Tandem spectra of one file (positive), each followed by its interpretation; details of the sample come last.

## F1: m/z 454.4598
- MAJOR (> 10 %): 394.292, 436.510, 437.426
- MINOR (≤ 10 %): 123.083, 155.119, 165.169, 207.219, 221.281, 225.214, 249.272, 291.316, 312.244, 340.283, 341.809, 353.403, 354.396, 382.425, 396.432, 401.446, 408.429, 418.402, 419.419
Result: Best ion formula, uncertain: C29H60NO2+. tR 2410 s.

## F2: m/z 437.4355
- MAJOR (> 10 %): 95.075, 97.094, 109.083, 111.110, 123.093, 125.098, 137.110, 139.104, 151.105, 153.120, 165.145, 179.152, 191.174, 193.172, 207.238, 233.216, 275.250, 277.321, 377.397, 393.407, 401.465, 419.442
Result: The ion is C29H57O2+. This scan alone may not settle the call. Much of the strong signal is not assigned to this ion. tR 2460 s.

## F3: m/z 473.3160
- MAJOR (> 10 %): 361.192 [C21H30O3P+], 417.254 [C25H38O3P+ (C4H8 lost)], 473.316 [C29H46O3P+ precursor]
- MINOR (≤ 10 %): 305.129 [C17H22O3P+]
Result: C29H46O3P+; most likely C29H45O3P as [M+H]+. No structure assigned. tR 2401 s.
Possible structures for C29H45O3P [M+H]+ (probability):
CC(C)(C)c1ccc(OP(C)(=O)Oc2ccc(C(C)(C)C)cc2C(C)(C)C)c(C(C)(C)C)c1 (0.30)
bis(2,4-ditert-butylphenyl) methyl phosphite, COP(Oc1ccc(C(C)(C)C)cc1C(C)(C)C)Oc1ccc(C(C)(C)C)cc1C(C)(C)C (0.11)
Cc1cc(C(C)(C)C)c(OP(O)Oc2ccc(C(C)(C)C)cc2C(C)(C)C)c(C(C)(C)C)c1 (0.04)
Cc1cc(C(C)(C)C)cc(C(C)(C)C)c1OP(O)Oc1ccc(C(C)(C)C)cc1C(C)(C)C (0.03)
something else (0.52)

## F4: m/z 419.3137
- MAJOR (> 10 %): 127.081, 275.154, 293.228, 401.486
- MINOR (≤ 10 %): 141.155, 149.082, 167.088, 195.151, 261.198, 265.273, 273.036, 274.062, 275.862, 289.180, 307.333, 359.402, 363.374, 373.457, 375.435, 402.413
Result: The ion is C26H43O4+. This scan alone may not settle the call. Much of the strong signal is not assigned to this ion. tR 2434 s.

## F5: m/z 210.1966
- MAJOR (> 10 %): 98.096 [C6H12N+], 113.107 [C6H13N2+ (C6H11N lost)], 138.127 [C9H16N+ (C3H8N2 lost)], 153.138 [C9H17N2+ (C3H7N lost)], 210.195 [C12H24N3+ precursor]
- MINOR (≤ 10 %): 96.081 [C6H10N+], 148.111, 149.119, 150.091, 150.127, 151.123, 152.106, 153.108, 164.106, 167.153, 168.100, 168.137, 178.122, 192.137, 193.169 [C12H21N2+ (NH3 lost)]
Result: C12H24N3+; most likely C12H23N3 as [M+H]+. No structure assigned. tR 2457 s.

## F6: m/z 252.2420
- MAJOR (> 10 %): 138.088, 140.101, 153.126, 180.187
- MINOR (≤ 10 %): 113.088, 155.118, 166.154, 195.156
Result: C15H30N3+; most likely C15H29N3 as [M+H]+. No structure assigned. This scan alone may not settle the call. tR 2427 s.

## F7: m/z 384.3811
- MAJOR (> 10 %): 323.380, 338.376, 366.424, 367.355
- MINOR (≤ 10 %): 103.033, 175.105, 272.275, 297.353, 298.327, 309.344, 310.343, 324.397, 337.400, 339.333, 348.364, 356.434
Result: Best ion formula, uncertain: C24H50NO2+. This scan alone may not settle the call. Much of the strong signal is not assigned to this ion. tR 2455 s.

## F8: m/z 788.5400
- MAJOR (> 10 %): 184.002, 435.220, 461.315 [C27H43NO5+•], 603.608 [C41H79O2+], 754.651, 770.602
- MINOR (≤ 10 %): 184.968, 409.271, 433.274, 453.247, 463.362, 479.257, 487.341, 504.577, 604.603, 647.796, 703.327, 729.557, 730.641, 752.691, 753.704, 771.701
Result: Best ion formula, uncertain: C42H79NO10P+. tR 2453 s.

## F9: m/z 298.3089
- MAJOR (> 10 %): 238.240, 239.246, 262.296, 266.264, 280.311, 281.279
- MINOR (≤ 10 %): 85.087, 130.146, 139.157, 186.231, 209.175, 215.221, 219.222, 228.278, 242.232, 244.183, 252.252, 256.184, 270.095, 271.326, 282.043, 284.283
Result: Best ion formula, uncertain: C19H40NO+. Much of the strong signal is not assigned to this ion. tR 2423 s.

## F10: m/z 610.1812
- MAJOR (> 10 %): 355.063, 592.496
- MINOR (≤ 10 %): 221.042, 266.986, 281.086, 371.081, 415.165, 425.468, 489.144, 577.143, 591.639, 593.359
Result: Likely siloxane background ion. tR 2439 s.

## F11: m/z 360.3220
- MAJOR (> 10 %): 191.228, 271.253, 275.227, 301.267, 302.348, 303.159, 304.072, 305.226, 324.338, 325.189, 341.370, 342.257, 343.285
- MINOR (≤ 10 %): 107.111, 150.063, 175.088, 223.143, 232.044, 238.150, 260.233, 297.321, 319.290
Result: Best ion formula, uncertain: C22H43NNaO+. Another ion of the same compound would help confirm this. tR 2399 s.

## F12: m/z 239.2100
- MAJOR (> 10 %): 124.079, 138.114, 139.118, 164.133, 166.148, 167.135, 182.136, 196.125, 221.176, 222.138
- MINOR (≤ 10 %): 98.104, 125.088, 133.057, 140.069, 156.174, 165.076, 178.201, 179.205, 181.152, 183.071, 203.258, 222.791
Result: The ion is C14H27N2O+. This scan alone may not settle the call. Much of the strong signal is not assigned to this ion. tR 2410 s.

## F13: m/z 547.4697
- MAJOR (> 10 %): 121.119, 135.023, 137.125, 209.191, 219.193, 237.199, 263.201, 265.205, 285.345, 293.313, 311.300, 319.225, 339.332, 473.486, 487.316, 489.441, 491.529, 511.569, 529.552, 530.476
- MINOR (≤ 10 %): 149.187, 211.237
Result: The ion is C35H63O4+. This scan alone may not settle the call. Much of the strong signal is not assigned to this ion. tR 2434 s.

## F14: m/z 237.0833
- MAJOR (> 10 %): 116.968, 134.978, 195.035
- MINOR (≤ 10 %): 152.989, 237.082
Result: Likely calcium adduct ion: CaC8H21O3S+. tR 2460 s.

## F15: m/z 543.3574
- MAJOR (> 10 %): 375.171 [C21H28O4P+], 431.233 [C25H36O4P+], 487.296 [C29H44O4P+ (C4H8 lost)]
- MINOR (≤ 10 %): 225.067 [C11H14O3P+], 281.129, 319.108 [C17H20O4P+], 413.223, 469.285, 543.356 [C33H52O4P+ precursor]
Result: C33H52O4P+; most likely C33H51O4P as [M+H]+. No structure assigned. tR 2404 s.
Possible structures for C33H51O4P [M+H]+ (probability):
CCC(C)OP1(=O)Oc2c(cc(C(C)(C)C)cc2C(C)(C)C)Cc2cc(C(C)(C)C)cc(C(C)(C)C)c2O1 (0.14)
something else (0.86)

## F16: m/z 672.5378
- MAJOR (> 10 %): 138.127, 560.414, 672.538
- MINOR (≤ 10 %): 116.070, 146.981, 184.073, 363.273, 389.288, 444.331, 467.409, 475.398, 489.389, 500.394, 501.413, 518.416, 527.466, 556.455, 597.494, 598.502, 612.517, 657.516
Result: Losses from the precursor: C2H4O2 to 612.517. Formula candidates: C38H74NO8+, score 0.81. Top candidate: [M+H]+ of C38H73NO8. Under C38H74NO8+: fragment formulas: 612.517 C36H70NO6+, 598.502 C35H68NO6+, 560.414 C30H58NO8+, 556.455 C32H62NO6+, 527.466 C32H63O5+, 501.413 C29H57O6+, 500.394 C28H54NO6+, 475.398 C27H55O6+, 389.288 C21H41O6+, 363.273 C19H39O6+, 138.127 C9H16N+, 116.070 C5H10NO2+. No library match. tR 2403 s.

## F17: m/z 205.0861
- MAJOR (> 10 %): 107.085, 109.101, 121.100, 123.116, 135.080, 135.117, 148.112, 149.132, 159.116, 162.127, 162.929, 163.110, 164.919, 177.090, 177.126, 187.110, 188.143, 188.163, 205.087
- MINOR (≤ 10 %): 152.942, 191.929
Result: Best ion formula, uncertain: C12H13O3+. This spectrum alone may not be enough to confirm it. tR 2458 s.

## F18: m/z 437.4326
- MAJOR (> 10 %): 95.085 [C7H11+], 97.101 [C7H13+], 109.101 [C8H13+], 111.117 [C8H15+], 123.116 [C9H15+], 125.132 [C9H17+], 127.111 [C8H15O+], 137.132 [C10H17+], 149.132 [C11H17+], 151.148 [C11H19+], 155.117, 165.163 [C12H21+], 191.179 [C14H23+]
- MINOR (≤ 10 %): 107.085 [C8H11+], 121.101 [C9H13+], 135.116 [C10H15+], 139.148, 163.148 [C12H19+], 177.163 [C13H21+], 179.179 [C13H23+], 193.194 [C14H25+], 233.225
Result: C29H57O2+; most likely C29H56O2 as [M+H]+. No structure assigned. tR 2399 s.

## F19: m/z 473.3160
- MAJOR (> 10 %): 305.129 [C17H22O3P+], 361.191 [C21H30O3P+], 417.254 [C25H38O3P+ (C4H8 lost)]
- MINOR (≤ 10 %): 249.067 [C13H14O3P+], 342.371, 473.316 [C29H46O3P+ precursor]
Result: C29H46O3P+; most likely C29H45O3P as [M+H]+. No structure assigned. Likely class: Benzene and substituted derivatives. tR 2466 s.
Possible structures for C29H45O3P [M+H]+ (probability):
bis(2,4-ditert-butylphenyl) methyl phosphite, COP(Oc1ccc(C(C)(C)C)cc1C(C)(C)C)Oc1ccc(C(C)(C)C)cc1C(C)(C)C (0.30)
CC(C)(C)c1ccc(OP(C)(=O)Oc2ccc(C(C)(C)C)cc2C(C)(C)C)c(C(C)(C)C)c1 (0.16)
something else (0.54)

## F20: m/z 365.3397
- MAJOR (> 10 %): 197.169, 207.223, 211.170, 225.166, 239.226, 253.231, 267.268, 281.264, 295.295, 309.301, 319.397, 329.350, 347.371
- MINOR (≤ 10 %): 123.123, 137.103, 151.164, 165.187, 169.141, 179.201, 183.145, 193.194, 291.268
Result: The ion is C24H45O2+. This scan alone may not settle the call. Much of the strong signal is not assigned to this ion. tR 2400 s.

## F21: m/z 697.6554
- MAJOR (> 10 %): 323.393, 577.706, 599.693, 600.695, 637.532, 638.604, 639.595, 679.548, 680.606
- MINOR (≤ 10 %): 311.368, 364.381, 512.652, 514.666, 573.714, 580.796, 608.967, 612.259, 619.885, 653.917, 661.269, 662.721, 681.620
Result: Likely inorganic or metal-containing ion. tR 2416 s.

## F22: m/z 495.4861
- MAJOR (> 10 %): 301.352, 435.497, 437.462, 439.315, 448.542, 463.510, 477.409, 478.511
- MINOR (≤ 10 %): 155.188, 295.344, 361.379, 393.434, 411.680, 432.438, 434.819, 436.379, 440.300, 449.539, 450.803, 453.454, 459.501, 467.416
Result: The ion is C31H63N2O2+. This scan alone may not settle the call. Much of the strong signal is not assigned to this ion. tR 2413 s.

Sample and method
Source: Homo sapiens
Acquired on: LTQ Orbitrap Velos
Sample metadata: treatment: icMERS-CoV infection; method: lipidomics LC-MS/MS positive mode, HSS T3 column, LTQ Orbitrap Velos; time: 24 h; material: primary human airway epithelial cells
Dataset: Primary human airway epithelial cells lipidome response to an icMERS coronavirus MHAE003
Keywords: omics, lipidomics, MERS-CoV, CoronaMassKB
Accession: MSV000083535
